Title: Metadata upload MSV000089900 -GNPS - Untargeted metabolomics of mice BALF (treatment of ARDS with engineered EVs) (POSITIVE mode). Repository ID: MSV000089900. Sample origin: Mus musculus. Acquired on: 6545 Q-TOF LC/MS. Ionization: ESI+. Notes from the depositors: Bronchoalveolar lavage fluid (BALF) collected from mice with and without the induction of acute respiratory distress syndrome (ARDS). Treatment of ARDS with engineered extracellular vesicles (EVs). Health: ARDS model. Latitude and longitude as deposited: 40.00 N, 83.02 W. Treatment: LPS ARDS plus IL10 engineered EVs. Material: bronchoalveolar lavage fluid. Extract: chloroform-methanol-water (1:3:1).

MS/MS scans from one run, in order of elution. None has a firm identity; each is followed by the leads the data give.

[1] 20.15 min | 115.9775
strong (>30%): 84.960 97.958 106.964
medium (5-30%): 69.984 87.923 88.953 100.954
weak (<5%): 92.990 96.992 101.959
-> Reads as inorganic or metal-containing ion. Estimated probability 0.80.

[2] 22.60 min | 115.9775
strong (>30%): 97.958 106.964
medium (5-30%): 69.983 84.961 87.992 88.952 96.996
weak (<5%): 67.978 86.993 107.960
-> Reads as inorganic or metal-containing ion. Estimated probability 0.80.

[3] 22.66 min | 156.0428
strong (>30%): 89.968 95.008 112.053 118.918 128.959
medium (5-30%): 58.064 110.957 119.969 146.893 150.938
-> Tentative composition C5H11KNO2+. This ion alone may not settle the call. Much of the strong signal is not assigned to this ion.

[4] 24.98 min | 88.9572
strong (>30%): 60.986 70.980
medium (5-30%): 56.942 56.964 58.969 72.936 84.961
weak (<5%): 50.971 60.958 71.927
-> Reads as inorganic or metal-containing ion. Estimated probability 0.80.
